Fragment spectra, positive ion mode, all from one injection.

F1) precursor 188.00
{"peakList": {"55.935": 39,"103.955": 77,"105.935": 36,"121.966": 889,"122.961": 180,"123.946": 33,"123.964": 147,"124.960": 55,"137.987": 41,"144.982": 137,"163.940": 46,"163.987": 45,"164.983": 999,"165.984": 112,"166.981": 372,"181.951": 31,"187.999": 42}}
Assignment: Likely inorganic or metal-containing ion. Confidence 0.80. RT = 2.2 min

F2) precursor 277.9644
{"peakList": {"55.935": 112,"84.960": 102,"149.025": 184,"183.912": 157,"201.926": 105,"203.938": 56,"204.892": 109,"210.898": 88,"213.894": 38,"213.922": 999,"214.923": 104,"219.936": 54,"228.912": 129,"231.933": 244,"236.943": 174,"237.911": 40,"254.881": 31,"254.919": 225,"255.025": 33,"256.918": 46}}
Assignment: Likely inorganic or metal-containing ion. Confidence 0.80. RT = 2.2 min

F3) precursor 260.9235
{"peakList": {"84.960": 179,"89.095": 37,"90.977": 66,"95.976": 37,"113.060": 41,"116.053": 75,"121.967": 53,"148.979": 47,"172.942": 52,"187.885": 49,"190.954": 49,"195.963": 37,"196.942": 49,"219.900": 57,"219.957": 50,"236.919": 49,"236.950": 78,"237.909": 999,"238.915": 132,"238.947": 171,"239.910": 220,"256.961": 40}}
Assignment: Likely inorganic or metal-containing ion. Confidence 0.80. RT = 2.2 min

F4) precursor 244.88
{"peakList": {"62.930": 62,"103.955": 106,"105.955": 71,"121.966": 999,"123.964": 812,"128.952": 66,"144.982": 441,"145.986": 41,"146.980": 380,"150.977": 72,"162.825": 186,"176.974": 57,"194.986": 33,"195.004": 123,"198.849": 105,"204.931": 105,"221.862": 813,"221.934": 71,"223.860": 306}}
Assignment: Likely inorganic or metal-containing ion. Confidence 0.80. RT = 2.2 min

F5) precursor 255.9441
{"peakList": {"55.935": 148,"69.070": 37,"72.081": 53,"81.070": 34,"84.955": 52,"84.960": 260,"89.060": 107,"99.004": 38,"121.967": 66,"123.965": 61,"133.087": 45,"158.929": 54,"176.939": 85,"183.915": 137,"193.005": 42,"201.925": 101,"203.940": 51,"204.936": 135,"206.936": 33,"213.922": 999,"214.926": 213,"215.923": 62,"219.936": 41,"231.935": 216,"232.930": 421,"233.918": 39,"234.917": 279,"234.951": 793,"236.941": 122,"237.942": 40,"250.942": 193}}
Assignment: Likely inorganic or metal-containing ion. Confidence 0.80. RT = 2.2 min

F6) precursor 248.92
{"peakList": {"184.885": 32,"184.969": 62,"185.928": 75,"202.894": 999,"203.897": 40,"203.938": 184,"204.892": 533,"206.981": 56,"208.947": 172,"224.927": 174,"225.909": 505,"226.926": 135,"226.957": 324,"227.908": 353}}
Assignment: Likely inorganic or metal-containing ion. Confidence 0.80. RT = 2.2 min

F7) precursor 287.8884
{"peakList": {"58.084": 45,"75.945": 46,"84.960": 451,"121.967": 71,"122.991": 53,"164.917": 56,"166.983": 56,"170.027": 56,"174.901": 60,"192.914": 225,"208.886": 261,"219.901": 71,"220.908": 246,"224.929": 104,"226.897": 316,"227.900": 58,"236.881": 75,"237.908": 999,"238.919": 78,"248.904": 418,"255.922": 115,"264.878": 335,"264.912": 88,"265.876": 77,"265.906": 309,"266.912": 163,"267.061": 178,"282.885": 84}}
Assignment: Likely inorganic or metal-containing ion. Confidence 0.80. RT = 2.2 min

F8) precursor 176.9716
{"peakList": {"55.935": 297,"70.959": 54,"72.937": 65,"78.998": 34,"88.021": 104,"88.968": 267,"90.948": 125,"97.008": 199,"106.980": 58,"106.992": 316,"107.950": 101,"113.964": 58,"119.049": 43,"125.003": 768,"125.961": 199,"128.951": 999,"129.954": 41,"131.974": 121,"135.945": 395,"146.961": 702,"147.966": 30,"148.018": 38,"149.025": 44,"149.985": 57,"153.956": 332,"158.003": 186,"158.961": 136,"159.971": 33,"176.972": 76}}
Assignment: Likely inorganic or metal-containing ion. Confidence 0.80. RT = 2.2 min

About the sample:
Instrument: Q Exactive
Preparation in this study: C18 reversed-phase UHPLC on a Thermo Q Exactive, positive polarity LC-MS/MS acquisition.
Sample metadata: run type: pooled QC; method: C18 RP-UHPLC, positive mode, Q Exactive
Study: ONR HumanStudy
